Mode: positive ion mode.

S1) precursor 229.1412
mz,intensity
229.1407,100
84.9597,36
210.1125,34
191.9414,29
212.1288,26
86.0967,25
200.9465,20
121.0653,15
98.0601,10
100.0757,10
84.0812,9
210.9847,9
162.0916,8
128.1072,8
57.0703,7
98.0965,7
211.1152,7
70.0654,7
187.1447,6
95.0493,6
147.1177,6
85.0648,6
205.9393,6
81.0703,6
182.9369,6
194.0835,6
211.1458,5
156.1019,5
Fragments with one fitting formula: 156.1019 C8H14NO2+, 98.0965 C6H12N+, 86.0967 C5H12N+, 84.0812 C5H10N+, 70.0654 C4H8N+, 57.0703 C4H9+. Often a marker: 86.0967 (leucine or isoleucine immonium), 84.0812 (lysine or pipecolate immonium), 70.0654 (proline immonium); isomers are possible. Formula: undetermined. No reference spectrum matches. tR 2.0 min.

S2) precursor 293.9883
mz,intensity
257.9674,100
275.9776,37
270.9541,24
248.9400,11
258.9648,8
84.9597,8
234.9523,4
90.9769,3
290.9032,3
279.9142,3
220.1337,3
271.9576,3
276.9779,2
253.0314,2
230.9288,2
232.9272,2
Likely inorganic or metal-containing ion. (p = 0.80). tR 1.9 min.

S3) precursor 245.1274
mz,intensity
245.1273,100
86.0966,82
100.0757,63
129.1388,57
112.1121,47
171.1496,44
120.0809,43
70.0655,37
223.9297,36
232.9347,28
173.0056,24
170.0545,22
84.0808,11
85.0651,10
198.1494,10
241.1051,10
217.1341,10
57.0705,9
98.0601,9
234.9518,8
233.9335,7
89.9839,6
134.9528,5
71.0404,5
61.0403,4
Best ion formula, uncertain: C14H17N2O2+. This scan alone may not settle the call. tR 2.2 min.

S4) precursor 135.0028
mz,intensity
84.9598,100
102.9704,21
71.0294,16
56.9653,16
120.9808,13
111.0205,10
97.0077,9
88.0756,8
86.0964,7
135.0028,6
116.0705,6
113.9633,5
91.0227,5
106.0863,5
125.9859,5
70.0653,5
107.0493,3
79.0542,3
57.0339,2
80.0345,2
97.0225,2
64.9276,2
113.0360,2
Formula: undetermined. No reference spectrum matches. tR 2.1 min.

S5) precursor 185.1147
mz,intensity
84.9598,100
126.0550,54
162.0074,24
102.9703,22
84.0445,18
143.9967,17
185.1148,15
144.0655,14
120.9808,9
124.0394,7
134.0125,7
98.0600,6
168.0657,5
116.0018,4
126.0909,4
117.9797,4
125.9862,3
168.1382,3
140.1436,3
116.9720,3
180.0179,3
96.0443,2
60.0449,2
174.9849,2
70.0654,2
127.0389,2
Fragments with one fitting formula: 126.0550 C6H8NO2+. Formula: undetermined. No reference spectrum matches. tR 2.1 min.

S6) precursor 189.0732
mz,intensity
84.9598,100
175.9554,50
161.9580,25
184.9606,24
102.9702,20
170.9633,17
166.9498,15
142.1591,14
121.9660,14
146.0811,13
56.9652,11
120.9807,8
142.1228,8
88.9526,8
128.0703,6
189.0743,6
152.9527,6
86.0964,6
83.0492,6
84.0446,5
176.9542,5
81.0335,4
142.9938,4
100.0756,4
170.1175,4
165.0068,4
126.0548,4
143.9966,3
Fragments with one fitting formula: 84.0446 C4H6NO+. Formula: undetermined. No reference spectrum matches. tR 1.1 min.

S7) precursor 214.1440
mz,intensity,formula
214.1435,100,C11H20NO3+ precursor
126.0548,23,C6H8NO2+ loss of C5H12O
176.9387,21,
84.9598,20,
196.1332,20,C11H18NO2+ loss of H2O
204.9326,11,
168.0652,11,
86.0963,11,C5H12N+ loss of C6H8O3
158.9274,9,
140.1067,9,C8H14NO+ loss of C3H6O2
193.9457,8,
111.0439,8,C6H7O2+ loss of C5H13NO
88.0757,7,C4H10NO+ loss of C7H10O2
125.0052,7,
168.1379,7,C10H18NO+ loss of CH2O2
98.0598,6,C5H8NO+ loss of C6H12O2
154.0856,6,C8H12NO2+ loss of C3H8O
84.0806,6,C5H10N+ loss of C6H10O3
98.0963,6,C6H12N+ loss of C5H8O3
126.0913,6,C7H12NO+ loss of C4H8O2
95.0490,6,C6H7O+ loss of C5H13NO2
86.0599,5,C4H8NO+ loss of C7H12O2
168.1018,3,C9H14NO2+ loss of C2H6O
194.9491,3,
112.0755,3,C6H10NO+ loss of C5H10O2
186.1489,3,C10H20NO2+ loss of CO
100.0755,3,C5H10NO+ loss of C6H10O2
186.1120,3,C9H16NO3+ loss of C2H4
The ion is C11H20NO3+. This scan alone may not settle the call. (p = 0.97). tR 2.1 min.

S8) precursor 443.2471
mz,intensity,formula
73.0286,100,C3H5O2+
89.0597,99,C4H9O2+
133.0857,53,C6H13O3+
203.1797,8,C15H23+
177.1127,7,C8H17O4+
109.9029,6,
372.3451,6,
87.0444,5,C4H7O2+
69.0087,5,
70.0590,5,
78.9766,5,
Ion C19H39O11+, likely [M+H]+ of C19H38O11; structure open. (p = 0.76). tR 0.8 min.
Possible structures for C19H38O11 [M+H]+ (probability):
  O=COCCOCCOCCOCCOCCOCCOCCOCCOCCO (in silico), p=0.17
  O=C(O)CCOCCOCCOCCOCCOCCOCCOCCOCCO, p=0.05
  none of these, p=0.78

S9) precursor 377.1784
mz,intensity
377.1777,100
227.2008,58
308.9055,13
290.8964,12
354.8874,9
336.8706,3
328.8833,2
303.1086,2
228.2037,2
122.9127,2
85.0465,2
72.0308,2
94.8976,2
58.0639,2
Best ion formula, uncertain: C15H30NaO9+. This ion alone may not settle the call. (p = 0.83). tR 2.0 min.

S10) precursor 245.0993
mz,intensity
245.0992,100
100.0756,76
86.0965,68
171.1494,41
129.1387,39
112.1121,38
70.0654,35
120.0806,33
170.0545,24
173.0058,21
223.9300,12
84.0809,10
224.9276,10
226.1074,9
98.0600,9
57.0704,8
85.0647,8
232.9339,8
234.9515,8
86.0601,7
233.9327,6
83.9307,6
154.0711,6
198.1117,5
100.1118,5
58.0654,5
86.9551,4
Fragments with one fitting formula: 120.0806 C8H10N+, 100.0756 C5H10NO+, 98.0600 C5H8NO+, 86.0965 C5H12N+, 86.0601 C4H8NO+, 85.0647 C5H9O+, 84.0809 C5H10N+, 70.0654 C4H8N+, 58.0654 C3H8N+, 57.0704 C4H9+. Often a marker: 120.0806 (phenylalanine immonium), 86.0965 (leucine or isoleucine immonium), 70.0654 (proline immonium); isomers are possible. Formula: undetermined. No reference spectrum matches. tR 2.1 min.

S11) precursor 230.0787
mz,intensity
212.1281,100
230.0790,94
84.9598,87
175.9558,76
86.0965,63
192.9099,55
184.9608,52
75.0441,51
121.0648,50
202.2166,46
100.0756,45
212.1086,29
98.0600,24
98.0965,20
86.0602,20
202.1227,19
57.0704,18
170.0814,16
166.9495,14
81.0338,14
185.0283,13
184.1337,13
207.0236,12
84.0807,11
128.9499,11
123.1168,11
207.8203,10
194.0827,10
Fragments with one fitting formula: 121.0648 C8H9O+, 98.0600 C5H8NO+, 86.0965 C5H12N+, 86.0602 C4H8NO+, 84.0807 C5H10N+, 81.0338 C5H5O+, 75.0441 C3H7O2+, 57.0704 C4H9+. Often a marker: 86.0965 (leucine or isoleucine immonium); isomers are possible. Formula: undetermined. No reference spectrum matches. tR 2.1 min.

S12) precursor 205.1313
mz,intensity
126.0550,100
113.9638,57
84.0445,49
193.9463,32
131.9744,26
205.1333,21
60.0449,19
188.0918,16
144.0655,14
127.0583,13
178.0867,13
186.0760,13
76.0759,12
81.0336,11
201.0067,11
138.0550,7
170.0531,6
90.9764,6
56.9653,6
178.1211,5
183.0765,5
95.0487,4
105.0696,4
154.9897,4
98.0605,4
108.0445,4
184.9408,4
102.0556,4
Fragments with one fitting formula: 144.0655 C6H10NO3+, 84.0445 C4H6NO+, 81.0336 C5H5O+, 76.0759 C3H10NO+, 60.0449 C2H6NO+. Often a marker: 84.0445 (glutamate or glutamine fragment); isomers are possible. Formula: undetermined. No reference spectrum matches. tR 2.1 min.

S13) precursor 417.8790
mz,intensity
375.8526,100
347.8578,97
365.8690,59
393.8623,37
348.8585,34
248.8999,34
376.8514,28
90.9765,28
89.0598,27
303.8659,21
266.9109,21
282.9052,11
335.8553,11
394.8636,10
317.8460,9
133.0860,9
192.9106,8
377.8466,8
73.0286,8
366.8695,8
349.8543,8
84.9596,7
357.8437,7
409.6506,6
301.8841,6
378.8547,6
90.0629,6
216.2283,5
Likely inorganic or metal-containing ion. (p = 0.80). tR 0.3 min.

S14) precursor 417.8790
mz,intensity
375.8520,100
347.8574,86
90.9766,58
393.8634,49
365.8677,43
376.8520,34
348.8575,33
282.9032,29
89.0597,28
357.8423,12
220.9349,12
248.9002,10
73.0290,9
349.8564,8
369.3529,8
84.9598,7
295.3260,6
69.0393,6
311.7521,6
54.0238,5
Likely inorganic or metal-containing ion. (p = 0.80). tR 1.7 min.

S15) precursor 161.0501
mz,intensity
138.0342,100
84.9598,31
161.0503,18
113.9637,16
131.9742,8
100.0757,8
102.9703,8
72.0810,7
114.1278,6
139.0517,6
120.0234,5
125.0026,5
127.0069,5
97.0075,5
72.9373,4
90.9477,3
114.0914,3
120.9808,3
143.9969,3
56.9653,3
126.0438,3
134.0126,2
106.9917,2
Fragments with one fitting formula: 100.0757 C5H10NO+. Formula: undetermined. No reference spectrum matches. tR 2.0 min.

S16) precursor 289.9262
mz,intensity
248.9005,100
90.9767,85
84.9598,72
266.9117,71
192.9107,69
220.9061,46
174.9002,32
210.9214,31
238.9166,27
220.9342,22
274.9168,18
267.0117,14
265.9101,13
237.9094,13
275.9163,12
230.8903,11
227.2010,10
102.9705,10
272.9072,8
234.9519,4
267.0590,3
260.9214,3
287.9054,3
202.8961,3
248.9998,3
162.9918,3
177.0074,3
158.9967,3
Likely inorganic or metal-containing ion. (p = 0.80). tR 0.6 min.

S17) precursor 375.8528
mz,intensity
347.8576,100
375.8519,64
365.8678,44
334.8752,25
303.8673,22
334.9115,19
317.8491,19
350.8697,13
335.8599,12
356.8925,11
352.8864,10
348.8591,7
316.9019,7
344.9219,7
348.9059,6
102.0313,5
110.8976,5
Likely inorganic or metal-containing ion. (p = 0.80). tR 1.7 min.

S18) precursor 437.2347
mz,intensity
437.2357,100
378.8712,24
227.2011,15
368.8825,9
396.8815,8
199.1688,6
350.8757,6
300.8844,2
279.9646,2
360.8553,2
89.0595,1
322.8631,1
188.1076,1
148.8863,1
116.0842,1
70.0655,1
The ion is C18H38NaO10+. This ion alone may not settle the call. tR 2.2 min.

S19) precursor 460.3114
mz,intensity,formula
89.0597,100,C4H9O2+
133.0859,73,C6H13O3+
177.1119,17,C8H17O4+
415.2534,16,C18H39O10+ loss of C2H7N
73.0287,9,C3H5O2+
460.3120,5,C20H46NO10+ precursor
87.0441,5,C4H7O2+
90.0627,4,
131.0708,2,
Ion C20H46NO10+, likely [M+NH4]+ of C20H42O10; structure open. (p = 0.89). tR 1.9 min.
Possible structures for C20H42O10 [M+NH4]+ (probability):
  PEG-10EO, CCOCCOCCOCCOCCOCCOCCOCCOCCOCCO, p=0.33
  none of these, p=0.67

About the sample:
Mass spectrometer: Q Exactive
Study design: Untargeted metabolomics of stool from healthy participants, part of a study of eating behavior development.
Run type: blank
Method: C18 RP-UHPLC, Q Exactive, positive mode
Data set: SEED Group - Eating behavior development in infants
Tags: Metabolomics
